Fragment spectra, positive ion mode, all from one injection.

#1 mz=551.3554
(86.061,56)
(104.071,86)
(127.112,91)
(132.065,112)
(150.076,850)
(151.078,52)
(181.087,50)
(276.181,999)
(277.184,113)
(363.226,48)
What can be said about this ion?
Possibly a dimer of the ion at 276.181. By mass alone: 132.065 C5H10NO3+, 104.071 C4H10NO2+, 86.061 C4H8NO+. RT 429 s.

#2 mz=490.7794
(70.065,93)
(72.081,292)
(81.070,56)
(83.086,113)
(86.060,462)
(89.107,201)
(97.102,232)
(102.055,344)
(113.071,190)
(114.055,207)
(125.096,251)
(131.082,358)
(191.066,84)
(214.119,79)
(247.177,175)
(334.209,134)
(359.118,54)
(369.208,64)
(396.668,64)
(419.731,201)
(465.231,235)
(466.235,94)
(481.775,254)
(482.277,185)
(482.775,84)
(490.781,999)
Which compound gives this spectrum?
By mass alone: 114.055 C5H8NO2+, 113.071 C5H9N2O+, 102.055 C4H8NO2+, 97.102 C7H13+, 89.107 C4H13N2+, 86.060 C4H8NO+, 83.086 C6H11+, 81.070 C6H9+, 72.081 C4H10N+, 70.065 C4H8N+. RT 433 s.

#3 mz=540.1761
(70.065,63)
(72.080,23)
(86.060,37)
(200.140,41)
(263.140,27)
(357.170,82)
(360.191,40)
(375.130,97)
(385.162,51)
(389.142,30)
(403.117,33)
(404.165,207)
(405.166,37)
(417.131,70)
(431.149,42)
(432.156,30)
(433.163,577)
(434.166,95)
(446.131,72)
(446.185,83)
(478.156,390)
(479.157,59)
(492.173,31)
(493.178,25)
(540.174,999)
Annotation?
By mass alone: 86.060 C4H8NO+, 70.065 C4H8N+. RT 439 s.

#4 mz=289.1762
(86.060,367) C4H8NO+
(101.071,80) C4H9N2O+
(104.071,53) C4H10NO2+
(112.039,326) C5H6NO2+
(125.096,149) C8H13O+
(127.113,72)
(130.050,999) C5H8NO3+
(131.052,86)
(145.061,59) C5H9N2O3+
(163.071,318) C5H11N2O4+
(228.160,201) C12H22NO3+ (CH3NO2 lost)
(289.177,51) C13H25N2O5+ (precursor)
Identity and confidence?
C13H25N2O5+; most likely C13H24N2O5 as [M+H]+. No structure assigned. Estimated probability 0.85. RT 460 s.

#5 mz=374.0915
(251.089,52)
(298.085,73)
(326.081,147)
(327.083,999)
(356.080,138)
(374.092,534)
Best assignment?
Losses from the precursor: H2O to 356.080. Ranked ion formulas (unconfirmed): C17H17N3O5P+ (score 0.10, explains 100%). RT 464 s.

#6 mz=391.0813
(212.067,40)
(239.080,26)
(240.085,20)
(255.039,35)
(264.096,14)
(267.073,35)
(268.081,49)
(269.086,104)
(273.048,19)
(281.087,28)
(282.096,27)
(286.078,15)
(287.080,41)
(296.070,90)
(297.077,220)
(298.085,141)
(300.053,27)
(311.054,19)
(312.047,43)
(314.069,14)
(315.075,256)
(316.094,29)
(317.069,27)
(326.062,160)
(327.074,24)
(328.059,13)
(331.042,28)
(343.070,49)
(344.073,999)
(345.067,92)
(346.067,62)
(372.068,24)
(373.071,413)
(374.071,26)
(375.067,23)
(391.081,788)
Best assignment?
Losses from the precursor: H2O to 373.071. RT 469 s.

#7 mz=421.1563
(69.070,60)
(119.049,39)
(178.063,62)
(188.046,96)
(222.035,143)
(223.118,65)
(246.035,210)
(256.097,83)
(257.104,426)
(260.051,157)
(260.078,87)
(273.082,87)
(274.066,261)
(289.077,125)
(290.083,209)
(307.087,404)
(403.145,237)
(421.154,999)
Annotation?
Losses from the precursor: H2O to 403.145. Ranked ion formulas (unconfirmed): C15H25N4O10+ (score 0.57, explains 92%). If right, neutral C15H24N4O10, [M+H]+. Under C15H25N4O10+: assigned ions: 403.145 C15H23N4O9+, 307.087 C9H15N4O8+, 290.083 C6H16N3O10+, 289.077 C9H13N4O7+, 274.066 C9H12N3O7+, 260.051 C8H10N3O7+, 257.104 C13H13N4O2+, 246.035 C7H8N3O7+, 222.035 C5H8N3O7+, 119.049 C8H7O+, 69.070 C5H9+. RT 481 s.

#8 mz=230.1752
(71.049,148) C4H7O+
(86.060,698) C4H8NO+
(87.063,42)
(104.070,359) C4H10NO2+
(105.074,20)
(109.101,49) C8H13+
(127.111,108) C8H15O+
(128.116,14)
(156.138,31) C9H18NO+ (C3H6O2 lost)
(212.165,31) C12H22NO2+ (H2O lost)
(230.175,999) C12H24NO3+ (precursor)
Identity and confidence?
[M+H]+ of C12H23NO3; a weak lead is Gly-C10:0, CCCCCCCCCC(=O)NCC(=O)O or something close to it. Class: Carboxylic acids and derivatives. Estimated probability 0.68. RT 482 s.
Ranked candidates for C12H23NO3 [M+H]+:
- GABA-C8:0, CCCCCCCC(=O)NCCCC(=O)O, p=0.23
- Gly-C10:0, CCCCCCCCCC(=O)NCC(=O)O, p=0.04
- something else, p=0.73

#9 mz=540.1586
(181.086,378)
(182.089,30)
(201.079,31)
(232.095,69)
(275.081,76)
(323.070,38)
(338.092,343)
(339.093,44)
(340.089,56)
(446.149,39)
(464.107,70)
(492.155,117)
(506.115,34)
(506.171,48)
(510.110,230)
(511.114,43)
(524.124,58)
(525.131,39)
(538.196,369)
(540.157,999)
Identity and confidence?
Losses from the precursor: H2S to 506.171, CH4S to 492.155. RT 484 s.

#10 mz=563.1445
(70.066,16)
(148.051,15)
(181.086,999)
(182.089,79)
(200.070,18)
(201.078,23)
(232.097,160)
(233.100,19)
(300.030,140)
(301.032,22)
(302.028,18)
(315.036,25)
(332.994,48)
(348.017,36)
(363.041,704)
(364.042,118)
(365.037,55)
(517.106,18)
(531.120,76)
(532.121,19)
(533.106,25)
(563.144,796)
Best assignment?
Ranked ion formulas (unconfirmed): C18H32N2O16P+ (score 0.11, explains 95%). RT 487 s.

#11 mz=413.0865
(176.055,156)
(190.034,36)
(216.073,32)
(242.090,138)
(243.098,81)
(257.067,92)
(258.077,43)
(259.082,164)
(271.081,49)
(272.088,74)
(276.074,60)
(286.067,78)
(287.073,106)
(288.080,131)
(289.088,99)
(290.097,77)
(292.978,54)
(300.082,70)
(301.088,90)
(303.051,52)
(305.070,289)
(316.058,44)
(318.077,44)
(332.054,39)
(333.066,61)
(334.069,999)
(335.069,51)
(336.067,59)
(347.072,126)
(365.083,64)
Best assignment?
Ranked ion formulas (unconfirmed): C19H17ClF3N2O3+ (score 0.45, explains 96%). RT 507 s.

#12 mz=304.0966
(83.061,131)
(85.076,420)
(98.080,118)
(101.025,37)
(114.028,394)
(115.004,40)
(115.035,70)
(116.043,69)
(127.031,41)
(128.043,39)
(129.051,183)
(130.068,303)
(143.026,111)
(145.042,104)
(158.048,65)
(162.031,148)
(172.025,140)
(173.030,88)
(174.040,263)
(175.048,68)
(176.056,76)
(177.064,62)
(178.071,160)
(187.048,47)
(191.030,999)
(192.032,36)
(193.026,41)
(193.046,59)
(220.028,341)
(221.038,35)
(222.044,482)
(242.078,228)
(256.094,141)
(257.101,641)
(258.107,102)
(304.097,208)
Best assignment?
Losses from the precursor: CH4S to 256.094. By mass alone: 172.025 C6H6NO5+, 85.076 C4H9N2+, 83.061 C4H7N2+. RT 511 s.

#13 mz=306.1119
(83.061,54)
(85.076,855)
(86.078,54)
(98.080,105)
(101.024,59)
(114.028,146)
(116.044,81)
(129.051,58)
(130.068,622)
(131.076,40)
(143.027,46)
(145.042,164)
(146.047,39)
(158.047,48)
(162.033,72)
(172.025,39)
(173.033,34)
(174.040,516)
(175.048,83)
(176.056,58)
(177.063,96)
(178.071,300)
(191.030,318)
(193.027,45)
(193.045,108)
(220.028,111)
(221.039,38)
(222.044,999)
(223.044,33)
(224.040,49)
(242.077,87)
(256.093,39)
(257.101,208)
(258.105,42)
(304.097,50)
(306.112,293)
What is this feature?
By mass alone: 85.076 C4H9N2+, 83.061 C4H7N2+. Ranked ion formulas (unconfirmed): C11H20N3O5S+ (score 0.22, explains 74%). RT 512 s.

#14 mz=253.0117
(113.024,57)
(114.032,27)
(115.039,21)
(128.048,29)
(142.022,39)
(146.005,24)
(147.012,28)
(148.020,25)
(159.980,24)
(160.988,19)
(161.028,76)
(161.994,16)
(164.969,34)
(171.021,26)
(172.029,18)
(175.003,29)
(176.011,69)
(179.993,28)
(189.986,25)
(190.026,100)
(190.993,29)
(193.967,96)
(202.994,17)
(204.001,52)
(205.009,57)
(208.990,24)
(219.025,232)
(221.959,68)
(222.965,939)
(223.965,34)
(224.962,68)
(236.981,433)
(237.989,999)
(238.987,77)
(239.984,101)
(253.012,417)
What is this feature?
Losses from the precursor: H2S to 219.025. Ranked ion formulas (unconfirmed): C6H9N2O7S+ (score 0.10, explains 56%). RT 544 s.

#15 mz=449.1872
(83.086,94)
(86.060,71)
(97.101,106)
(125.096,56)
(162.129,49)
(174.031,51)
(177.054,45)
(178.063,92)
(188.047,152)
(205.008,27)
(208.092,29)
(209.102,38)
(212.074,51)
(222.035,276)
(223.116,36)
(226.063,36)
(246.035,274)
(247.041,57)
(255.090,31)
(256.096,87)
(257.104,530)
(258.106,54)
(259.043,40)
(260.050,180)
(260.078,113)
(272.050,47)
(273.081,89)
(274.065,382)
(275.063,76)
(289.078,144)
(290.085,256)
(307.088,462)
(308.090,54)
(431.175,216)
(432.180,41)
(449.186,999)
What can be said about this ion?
Losses from the precursor: H2O to 431.175. By mass alone: 125.096 C8H13O+, 97.101 C7H13+, 86.060 C4H8NO+, 83.086 C6H11+. RT 568 s.

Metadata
Source: Burkholderia cenocepacia
MS platform: impact II
Medium: M9 minimal medium
Genotype: hmgA mutant (pyomelanin-producing)
Extract: C18 SPE
Method: positive mode, impact II
Strain: K56-2
Dataset: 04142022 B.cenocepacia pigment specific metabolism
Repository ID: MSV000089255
